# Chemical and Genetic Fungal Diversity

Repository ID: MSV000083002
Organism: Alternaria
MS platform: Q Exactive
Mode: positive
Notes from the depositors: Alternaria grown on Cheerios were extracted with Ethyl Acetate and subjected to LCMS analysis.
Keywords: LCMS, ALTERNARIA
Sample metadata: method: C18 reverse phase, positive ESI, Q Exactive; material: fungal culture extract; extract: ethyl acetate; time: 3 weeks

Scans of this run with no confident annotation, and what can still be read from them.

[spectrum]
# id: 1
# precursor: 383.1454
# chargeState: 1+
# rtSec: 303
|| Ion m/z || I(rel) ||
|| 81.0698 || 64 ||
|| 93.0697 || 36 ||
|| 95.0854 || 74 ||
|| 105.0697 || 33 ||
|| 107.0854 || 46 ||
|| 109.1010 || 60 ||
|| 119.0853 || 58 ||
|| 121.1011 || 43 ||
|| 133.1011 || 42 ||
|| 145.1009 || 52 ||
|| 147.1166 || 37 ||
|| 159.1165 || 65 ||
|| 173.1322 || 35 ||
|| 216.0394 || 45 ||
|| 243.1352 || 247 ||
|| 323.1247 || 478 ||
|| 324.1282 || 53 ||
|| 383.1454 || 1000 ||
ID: Likely formula C20H24O6 ([M+Na]+, ion C20H24NaO6+). This scan alone may not settle the call.
Peaks: 383.1454 precursor; 323.1247 C18H20NaO4+ (loss of C2H4O2); 243.1352 C14H20NaO2+; 173.1322 C13H17+; 159.1165 C12H15+; 147.1166 C11H15+; 145.1009 C11H13+; 133.1011 C10H13+; 119.0853 C9H11+; 109.1010 C8H13+; 107.0854 C8H11+; 105.0697 C8H9+; 95.0854 C7H11+; 93.0697 C7H9+; 81.0698 C6H9+

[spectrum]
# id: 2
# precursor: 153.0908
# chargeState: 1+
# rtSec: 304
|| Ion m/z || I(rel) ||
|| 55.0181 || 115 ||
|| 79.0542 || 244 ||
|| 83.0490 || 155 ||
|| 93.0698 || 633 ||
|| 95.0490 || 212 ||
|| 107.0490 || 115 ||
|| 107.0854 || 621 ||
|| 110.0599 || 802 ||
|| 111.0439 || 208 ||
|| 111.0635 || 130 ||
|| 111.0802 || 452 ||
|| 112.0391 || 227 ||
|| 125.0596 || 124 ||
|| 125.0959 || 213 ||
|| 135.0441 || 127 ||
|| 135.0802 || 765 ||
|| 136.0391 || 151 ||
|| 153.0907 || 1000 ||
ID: The ion is C9H13O2+.
Peaks: 153.0907 precursor; 135.0802 C9H11O+ (loss of H2O); 125.0959 C8H13O+ (loss of CO); 125.0596 C7H9O2+ (loss of C2H4); 111.0802 C7H11O+ (loss of C2H2O); 111.0439 C6H7O2+ (loss of C3H6); 107.0854 C8H11+ (loss of CH2O2); 107.0490 C7H7O+ (loss of C2H6O); 95.0490 C6H7O+ (loss of C3H6O); 93.0698 C7H9+ (loss of C2H4O2); 83.0490 C5H7O+ (loss of C4H6O); 79.0542 C6H7+ (loss of C3H6O2); 55.0181 C3H3O+ (loss of C6H10O)

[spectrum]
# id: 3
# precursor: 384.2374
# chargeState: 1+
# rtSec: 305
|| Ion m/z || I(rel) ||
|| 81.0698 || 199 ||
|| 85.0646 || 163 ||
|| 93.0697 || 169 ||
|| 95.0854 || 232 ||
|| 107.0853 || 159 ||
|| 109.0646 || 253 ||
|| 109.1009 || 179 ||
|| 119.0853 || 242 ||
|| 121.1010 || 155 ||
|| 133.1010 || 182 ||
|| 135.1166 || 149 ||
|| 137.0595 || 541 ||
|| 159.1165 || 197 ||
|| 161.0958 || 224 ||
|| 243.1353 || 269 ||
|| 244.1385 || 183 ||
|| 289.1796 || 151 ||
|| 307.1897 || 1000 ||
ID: Likely formula C20H30O6 ([M+NH4]+, ion C20H34NO6+).
Peaks: 307.1897 C18H27O4+ (loss of C2H7NO2); 289.1796 C18H25O3+ (loss of C2H9NO3); 161.0958 C11H13O+; 159.1165 C12H15+; 137.0595 C8H9O2+; 135.1166 C10H15+; 133.1010 C10H13+; 119.0853 C9H11+; 109.1009 C8H13+; 109.0646 C7H9O+; 107.0853 C8H11+; 95.0854 C7H11+; 93.0697 C7H9+; 85.0646 C5H9O+; 81.0698 C6H9+

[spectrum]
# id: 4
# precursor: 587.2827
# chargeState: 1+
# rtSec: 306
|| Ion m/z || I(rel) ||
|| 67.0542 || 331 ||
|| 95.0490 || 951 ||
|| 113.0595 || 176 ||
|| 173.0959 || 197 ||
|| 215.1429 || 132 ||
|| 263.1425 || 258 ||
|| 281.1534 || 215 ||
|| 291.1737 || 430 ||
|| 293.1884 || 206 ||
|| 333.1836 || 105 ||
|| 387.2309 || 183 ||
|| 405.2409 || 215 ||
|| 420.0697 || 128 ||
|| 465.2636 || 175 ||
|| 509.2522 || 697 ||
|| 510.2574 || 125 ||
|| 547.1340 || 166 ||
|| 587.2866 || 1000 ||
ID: Low-mass fragments fit 113.0595 C6H9O2+, 95.0490 C6H7O+, 67.0542 C5H7+.

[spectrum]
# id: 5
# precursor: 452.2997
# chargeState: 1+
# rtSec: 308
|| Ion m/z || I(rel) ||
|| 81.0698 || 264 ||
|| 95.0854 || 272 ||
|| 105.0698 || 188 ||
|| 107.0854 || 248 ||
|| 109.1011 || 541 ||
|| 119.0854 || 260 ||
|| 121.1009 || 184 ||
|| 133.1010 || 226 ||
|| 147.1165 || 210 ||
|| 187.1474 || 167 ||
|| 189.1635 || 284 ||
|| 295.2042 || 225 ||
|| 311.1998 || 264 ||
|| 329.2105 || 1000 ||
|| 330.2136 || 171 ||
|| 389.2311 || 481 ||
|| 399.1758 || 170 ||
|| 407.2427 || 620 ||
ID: Likely formula C25H38O6 ([M+NH4]+, ion C25H42NO6+).
Peaks: 407.2427 C23H35O6+ (loss of C2H7N); 389.2311 C23H33O5+ (loss of C2H9NO); 189.1635 C14H21+; 187.1474 C14H19+; 147.1165 C11H15+; 133.1010 C10H13+; 119.0854 C9H11+; 109.1011 C8H13+; 107.0854 C8H11+; 105.0698 C8H9+; 95.0854 C7H11+; 81.0698 C6H9+

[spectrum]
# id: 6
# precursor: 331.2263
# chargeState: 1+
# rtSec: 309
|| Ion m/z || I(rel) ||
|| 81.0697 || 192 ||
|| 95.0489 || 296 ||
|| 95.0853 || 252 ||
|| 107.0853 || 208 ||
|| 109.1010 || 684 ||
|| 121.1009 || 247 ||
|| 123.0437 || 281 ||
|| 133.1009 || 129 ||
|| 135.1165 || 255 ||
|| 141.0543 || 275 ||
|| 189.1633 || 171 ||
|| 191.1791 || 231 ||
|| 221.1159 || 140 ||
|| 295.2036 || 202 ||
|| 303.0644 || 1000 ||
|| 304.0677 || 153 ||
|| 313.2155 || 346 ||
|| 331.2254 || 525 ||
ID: Likely formula C21H30O3 ([M+H]+, ion C21H31O3+). Likely class: Prenol lipids.
Peaks: 331.2254 precursor; 313.2155 C21H29O2+ (loss of H2O); 221.1159 C13H17O3+; 191.1791 C14H23+; 189.1633 C14H21+; 141.0543 C7H9O3+; 135.1165 C10H15+; 133.1009 C10H13+; 123.0437 C7H7O2+; 109.1010 C8H13+; 107.0853 C8H11+; 95.0853 C7H11+; 95.0489 C6H7O+; 81.0697 C6H9+

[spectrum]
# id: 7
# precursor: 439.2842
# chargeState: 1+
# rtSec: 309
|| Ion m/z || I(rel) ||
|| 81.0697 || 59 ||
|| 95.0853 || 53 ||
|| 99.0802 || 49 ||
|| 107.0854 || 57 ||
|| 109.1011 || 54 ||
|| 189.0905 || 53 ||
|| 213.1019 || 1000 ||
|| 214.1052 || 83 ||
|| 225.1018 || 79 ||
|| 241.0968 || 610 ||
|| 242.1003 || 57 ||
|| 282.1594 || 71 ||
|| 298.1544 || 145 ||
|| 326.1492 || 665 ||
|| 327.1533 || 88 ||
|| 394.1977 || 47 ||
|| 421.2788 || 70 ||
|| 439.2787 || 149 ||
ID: The ion is C28H39O4+. This scan alone may not settle the call. Some main peaks are unassigned, so the spectrum may be mixed.

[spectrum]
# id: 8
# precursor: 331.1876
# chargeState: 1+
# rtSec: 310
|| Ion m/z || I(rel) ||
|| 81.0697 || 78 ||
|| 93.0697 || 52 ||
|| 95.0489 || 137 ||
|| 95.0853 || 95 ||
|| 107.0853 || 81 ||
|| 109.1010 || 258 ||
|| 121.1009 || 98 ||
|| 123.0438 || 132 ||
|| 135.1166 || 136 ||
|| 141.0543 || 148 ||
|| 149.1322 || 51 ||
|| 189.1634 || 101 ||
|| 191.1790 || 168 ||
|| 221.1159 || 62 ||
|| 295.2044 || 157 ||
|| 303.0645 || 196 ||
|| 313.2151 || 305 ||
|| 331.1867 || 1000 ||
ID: The ion is C18H28NaO4+. This ion alone may not settle the call.
Peaks: 331.1867 precursor; 221.1159 C13H17O3+; 191.1790 C14H23+; 189.1634 C14H21+; 149.1322 C11H17+; 141.0543 C7H9O3+; 135.1166 C10H15+; 123.0438 C7H7O2+; 109.1010 C8H13+; 107.0853 C8H11+; 95.0853 C7H11+; 95.0489 C6H7O+; 93.0697 C7H9+; 81.0697 C6H9+

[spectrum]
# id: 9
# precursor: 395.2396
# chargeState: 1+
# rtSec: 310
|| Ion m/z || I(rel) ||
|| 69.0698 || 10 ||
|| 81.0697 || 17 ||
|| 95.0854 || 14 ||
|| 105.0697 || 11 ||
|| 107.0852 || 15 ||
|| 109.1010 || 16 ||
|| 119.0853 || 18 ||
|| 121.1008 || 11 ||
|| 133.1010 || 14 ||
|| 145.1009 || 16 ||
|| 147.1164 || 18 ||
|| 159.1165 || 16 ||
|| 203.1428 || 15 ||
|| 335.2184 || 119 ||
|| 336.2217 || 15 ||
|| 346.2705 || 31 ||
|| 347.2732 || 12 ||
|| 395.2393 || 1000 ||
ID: Tentative composition C20H36NaO6+.
Peaks: 395.2393 precursor; 335.2184 C18H32NaO4+ (loss of C2H4O2); 203.1428 C14H19O+; 159.1165 C12H15+; 147.1164 C11H15+; 145.1009 C11H13+; 133.1010 C10H13+; 119.0853 C9H11+; 109.1010 C8H13+; 107.0852 C8H11+; 105.0697 C8H9+; 95.0854 C7H11+; 81.0697 C6H9+; 69.0698 C5H9+

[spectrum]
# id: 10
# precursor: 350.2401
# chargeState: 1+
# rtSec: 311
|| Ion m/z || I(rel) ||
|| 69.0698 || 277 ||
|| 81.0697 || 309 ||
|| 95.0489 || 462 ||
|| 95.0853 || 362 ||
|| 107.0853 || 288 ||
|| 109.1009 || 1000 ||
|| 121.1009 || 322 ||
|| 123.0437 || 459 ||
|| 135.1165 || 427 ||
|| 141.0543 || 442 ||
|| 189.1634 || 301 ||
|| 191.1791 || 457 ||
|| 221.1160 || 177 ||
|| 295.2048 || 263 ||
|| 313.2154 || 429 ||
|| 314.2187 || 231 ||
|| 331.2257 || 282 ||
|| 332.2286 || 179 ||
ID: Likely formula C21H32O4 ([M+H]+, ion C21H33O4+). What was isolated is the M+1 isotope of that ion.

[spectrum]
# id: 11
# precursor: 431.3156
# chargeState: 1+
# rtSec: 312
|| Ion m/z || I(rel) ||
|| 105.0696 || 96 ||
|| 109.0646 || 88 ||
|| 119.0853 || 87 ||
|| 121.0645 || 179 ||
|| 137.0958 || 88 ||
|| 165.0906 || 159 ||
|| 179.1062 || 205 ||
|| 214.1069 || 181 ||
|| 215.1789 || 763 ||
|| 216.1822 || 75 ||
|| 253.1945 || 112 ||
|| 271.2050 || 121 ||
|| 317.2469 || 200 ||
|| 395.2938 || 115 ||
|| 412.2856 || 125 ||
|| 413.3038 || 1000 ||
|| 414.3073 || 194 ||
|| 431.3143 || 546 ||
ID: Likely formula C27H42O4 ([M+H]+, ion C27H43O4+).
Ranked candidates for C27H42O4 [M+H]+: Hecogenin, CC1CCC2(OC1)OC1CC3C4CCC5CC(O)CCC5(C)C4CC(=O)C3(C)C1C2C: 0.08; CC1CCC2(OC1)OC1CC3C4CCC5CCCCC5(C)C4CC(=O)C3(C)C1C2CO: 0.05; CC1CCC2(OC1)OC1C(=O)C3C4CCC5CCCCC5(C)C4CCC3(C)C1C2CO: 0.05; CC1CCC2(OC1)OC1CC3C4CCC5CC(O)CCC5(C)C4C(=O)CC3(C)C1C2C: 0.05; CC1CCC2(OC1)OC1CC3C4CCC5CCCCC5(C)C4C(=O)CC3(C)C1C2CO: 0.04; something else: 0.73
Peaks: 431.3143 precursor; 413.3038 C27H41O3+ (loss of H2O); 395.2938 C27H39O2+ (loss of 2 H2O); 317.2469 C21H33O2+; 271.2050 C19H27O+; 253.1945 C19H25+; 215.1789 C16H23+; 179.1062 C11H15O2+; 165.0906 C10H13O2+; 137.0958 C9H13O+; 121.0645 C8H9O+; 119.0853 C9H11+; 109.0646 C7H9O+; 105.0696 C8H9+

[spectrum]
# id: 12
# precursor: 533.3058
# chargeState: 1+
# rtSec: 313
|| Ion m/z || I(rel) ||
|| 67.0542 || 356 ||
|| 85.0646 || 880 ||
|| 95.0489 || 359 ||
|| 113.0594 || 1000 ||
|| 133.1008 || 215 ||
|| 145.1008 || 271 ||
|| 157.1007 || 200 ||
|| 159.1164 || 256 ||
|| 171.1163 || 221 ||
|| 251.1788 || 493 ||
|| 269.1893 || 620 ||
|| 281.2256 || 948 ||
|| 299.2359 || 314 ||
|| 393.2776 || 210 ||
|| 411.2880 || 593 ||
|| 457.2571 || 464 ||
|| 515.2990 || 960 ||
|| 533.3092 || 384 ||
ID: Candidate ion formulas, none certain: C28H46NaO8+ (89% of fragment height). Low-mass fragments fit 171.1163 C13H15+, 159.1164 C12H15+, 157.1007 C12H13+, 145.1008 C11H13+, 133.1008 C10H13+, 113.0594 C6H9O2+, 95.0489 C6H7O+, 85.0646 C5H9O+, 67.0542 C5H7+.

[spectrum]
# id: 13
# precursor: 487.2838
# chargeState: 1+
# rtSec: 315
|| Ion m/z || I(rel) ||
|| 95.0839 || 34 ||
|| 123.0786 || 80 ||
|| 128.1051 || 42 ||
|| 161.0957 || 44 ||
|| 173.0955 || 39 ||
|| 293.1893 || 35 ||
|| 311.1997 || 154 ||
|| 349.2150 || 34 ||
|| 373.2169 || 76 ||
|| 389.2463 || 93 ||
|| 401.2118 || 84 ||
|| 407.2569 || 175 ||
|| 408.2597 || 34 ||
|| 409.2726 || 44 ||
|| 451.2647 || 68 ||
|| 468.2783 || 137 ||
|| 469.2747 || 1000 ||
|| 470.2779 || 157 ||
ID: Mass differences fit H2O to 469.2747.

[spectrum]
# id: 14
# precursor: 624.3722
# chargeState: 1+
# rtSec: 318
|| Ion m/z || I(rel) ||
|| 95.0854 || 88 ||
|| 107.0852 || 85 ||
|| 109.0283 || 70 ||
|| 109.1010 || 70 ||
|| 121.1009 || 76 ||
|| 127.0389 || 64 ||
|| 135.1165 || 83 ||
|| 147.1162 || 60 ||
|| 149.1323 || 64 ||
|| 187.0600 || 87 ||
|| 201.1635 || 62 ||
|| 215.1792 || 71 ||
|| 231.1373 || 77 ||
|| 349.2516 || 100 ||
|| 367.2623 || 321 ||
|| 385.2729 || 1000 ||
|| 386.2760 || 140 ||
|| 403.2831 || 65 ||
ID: Low-mass fragments fit 149.1323 C11H17+, 147.1162 C11H15+, 135.1165 C10H15+, 127.0389 C6H7O3+, 109.1010 C8H13+, 109.0283 C6H5O2+, 107.0852 C8H11+, 95.0854 C7H11+.

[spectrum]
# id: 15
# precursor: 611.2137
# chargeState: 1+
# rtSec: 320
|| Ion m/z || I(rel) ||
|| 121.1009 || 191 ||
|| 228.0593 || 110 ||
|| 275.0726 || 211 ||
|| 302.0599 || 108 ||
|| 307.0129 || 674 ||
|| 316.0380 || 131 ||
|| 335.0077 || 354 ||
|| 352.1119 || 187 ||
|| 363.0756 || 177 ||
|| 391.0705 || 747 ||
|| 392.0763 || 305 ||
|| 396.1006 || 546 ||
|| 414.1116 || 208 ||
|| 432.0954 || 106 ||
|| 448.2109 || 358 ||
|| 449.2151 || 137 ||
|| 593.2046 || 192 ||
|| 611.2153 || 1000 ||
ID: Mass differences fit H2O to 593.2046.

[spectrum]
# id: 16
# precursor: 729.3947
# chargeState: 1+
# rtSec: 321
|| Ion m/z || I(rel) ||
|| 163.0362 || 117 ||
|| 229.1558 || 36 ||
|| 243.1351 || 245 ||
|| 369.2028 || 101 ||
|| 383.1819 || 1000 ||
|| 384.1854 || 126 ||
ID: Tentative composition C42H58NaO9+. This ion alone may not settle the call.
Peaks: 383.1819 C21H28NaO5+; 369.2028 C21H30NaO4+; 243.1351 C14H20NaO2+; 163.0362 C7H8NaO3+

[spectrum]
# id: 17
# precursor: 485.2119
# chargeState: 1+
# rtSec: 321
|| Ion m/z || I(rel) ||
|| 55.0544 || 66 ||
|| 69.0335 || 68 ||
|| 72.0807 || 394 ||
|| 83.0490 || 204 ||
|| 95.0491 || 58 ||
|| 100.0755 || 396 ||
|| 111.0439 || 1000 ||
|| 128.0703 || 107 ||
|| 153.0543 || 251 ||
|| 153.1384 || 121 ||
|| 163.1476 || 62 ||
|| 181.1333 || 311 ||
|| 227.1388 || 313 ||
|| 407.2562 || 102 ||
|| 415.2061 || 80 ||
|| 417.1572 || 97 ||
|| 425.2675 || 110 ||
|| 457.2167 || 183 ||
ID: Candidate ion formulas, none certain: C22H33N2O10+ (85% of fragment height). If C22H33N2O10+: fragment formulas: 457.2167 C21H33N2O9+, 415.2061 C19H31N2O8+, 227.1388 C11H19N2O3+, 181.1333 C10H17N2O+, 163.1476 C12H19+, 153.1384 C9H17N2+, 153.0543 C8H9O3+, 128.0703 C6H10NO2+, 111.0439 C6H7O2+, 100.0755 C5H10NO+, 95.0491 C6H7O+, 83.0490 C5H7O+, 72.0807 C4H10N+, 69.0335 C4H5O+, 55.0544 C4H7+. Mass differences fit CO to 457.2167.

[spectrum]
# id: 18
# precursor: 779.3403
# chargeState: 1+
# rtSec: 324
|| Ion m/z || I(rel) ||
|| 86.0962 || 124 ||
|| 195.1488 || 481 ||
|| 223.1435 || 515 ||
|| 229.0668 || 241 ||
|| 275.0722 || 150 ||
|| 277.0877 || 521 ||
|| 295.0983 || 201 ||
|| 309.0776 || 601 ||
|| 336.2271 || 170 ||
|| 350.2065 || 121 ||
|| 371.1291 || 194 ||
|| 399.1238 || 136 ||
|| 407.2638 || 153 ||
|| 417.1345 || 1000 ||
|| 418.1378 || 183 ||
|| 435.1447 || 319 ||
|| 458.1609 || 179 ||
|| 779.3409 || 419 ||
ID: Low-mass fragments fit 86.0962 C5H12N+.

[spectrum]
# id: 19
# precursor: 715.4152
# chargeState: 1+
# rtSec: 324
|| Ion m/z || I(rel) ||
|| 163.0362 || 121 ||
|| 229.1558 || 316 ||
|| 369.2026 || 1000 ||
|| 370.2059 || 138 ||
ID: Tentative composition C42H60NaO8+.
Peaks: 369.2026 C21H30NaO4+; 229.1558 C14H22NaO+; 163.0362 C7H8NaO3+

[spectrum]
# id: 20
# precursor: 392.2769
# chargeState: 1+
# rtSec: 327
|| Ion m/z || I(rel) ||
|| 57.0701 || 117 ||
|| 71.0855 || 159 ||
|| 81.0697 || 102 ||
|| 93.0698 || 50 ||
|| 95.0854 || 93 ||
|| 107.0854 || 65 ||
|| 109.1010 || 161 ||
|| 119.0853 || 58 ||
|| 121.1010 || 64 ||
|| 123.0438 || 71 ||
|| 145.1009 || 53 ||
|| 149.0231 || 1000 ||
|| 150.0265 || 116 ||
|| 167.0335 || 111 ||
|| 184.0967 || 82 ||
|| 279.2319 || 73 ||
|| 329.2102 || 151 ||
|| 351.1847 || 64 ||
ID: Tentative composition C23H38NO4+.
Peaks: 329.2102 C21H29O3+ (loss of C2H9NO); 279.2319 C18H31O2+; 184.0967 C9H14NO3+; 167.0335 C8H7O4+; 149.0231 C8H5O3+; 145.1009 C11H13+; 123.0438 C7H7O2+; 119.0853 C9H11+; 109.1010 C8H13+; 107.0854 C8H11+; 95.0854 C7H11+; 93.0698 C7H9+; 81.0697 C6H9+; 71.0855 C5H11+; 57.0701 C4H9+

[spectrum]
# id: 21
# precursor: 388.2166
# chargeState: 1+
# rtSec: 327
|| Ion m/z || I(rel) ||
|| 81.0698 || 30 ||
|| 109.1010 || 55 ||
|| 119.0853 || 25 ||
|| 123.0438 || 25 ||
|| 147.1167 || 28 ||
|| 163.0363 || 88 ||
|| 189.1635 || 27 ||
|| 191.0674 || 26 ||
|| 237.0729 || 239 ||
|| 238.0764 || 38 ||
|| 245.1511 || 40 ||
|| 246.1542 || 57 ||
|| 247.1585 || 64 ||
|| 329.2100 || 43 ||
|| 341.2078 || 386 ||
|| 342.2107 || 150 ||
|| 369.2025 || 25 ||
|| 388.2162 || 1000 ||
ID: Low-mass fragments fit 147.1167 C11H15+, 123.0438 C7H7O2+, 119.0853 C9H11+, 109.1010 C8H13+, 81.0698 C6H9+.

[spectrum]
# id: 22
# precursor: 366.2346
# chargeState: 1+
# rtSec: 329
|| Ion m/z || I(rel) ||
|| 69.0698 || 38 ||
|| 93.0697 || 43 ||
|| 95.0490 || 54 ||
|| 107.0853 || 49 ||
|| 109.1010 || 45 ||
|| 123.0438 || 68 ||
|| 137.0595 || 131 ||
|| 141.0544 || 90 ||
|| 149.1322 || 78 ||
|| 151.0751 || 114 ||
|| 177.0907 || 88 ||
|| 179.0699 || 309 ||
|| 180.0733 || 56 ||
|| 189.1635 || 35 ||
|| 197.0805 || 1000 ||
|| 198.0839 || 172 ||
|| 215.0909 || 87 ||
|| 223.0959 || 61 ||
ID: Likely formula C21H32O5 ([M+H]+, ion C21H33O5+). What was isolated is the M+1 isotope of that ion.

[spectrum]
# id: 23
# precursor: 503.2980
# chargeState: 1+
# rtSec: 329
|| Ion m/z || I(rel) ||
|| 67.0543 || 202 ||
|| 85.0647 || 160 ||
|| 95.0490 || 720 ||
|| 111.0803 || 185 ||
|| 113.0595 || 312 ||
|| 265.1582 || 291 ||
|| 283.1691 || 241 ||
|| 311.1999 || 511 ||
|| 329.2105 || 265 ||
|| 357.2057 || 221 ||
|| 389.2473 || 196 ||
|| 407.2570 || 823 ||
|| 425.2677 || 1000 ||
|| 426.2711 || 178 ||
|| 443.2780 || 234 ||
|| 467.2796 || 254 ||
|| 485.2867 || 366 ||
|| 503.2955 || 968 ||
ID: Candidate ion formulas, none certain: C29H43O7+ (91% of fragment height). If C29H43O7+: fragment formulas: 467.2796 C29H39O5+, 443.2780 C27H39O5+, 425.2677 C27H37O4+, 407.2570 C27H35O3+, 389.2473 C27H33O2+, 357.2057 C22H29O4+, 329.2105 C21H29O3+, 311.1999 C21H27O2+, 283.1691 C19H23O2+, 265.1582 C19H21O+, 113.0595 C6H9O2+, 111.0803 C7H11O+, 95.0490 C6H7O+, 85.0647 C5H9O+, 67.0543 C5H7+. Mass differences fit H2O to 485.2867, C2H4O2 to 443.2780.

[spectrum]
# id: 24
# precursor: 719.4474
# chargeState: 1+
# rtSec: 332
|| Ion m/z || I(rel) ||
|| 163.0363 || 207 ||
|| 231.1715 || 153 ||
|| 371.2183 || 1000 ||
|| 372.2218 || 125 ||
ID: Tentative composition C42H64NaO8+.
Peaks: 371.2183 C21H32NaO4+; 231.1715 C14H24NaO+; 163.0363 C7H8NaO3+

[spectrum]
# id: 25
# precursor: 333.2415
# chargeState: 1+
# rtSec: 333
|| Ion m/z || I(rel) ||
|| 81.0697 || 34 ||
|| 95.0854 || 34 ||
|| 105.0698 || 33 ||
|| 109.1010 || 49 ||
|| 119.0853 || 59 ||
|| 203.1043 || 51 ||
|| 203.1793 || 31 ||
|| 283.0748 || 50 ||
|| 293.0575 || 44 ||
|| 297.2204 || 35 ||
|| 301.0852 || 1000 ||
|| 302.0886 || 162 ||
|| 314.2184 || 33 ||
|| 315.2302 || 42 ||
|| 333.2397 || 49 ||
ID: Tentative composition C21H33O3+. Some main peaks are unassigned, so the spectrum may be mixed.
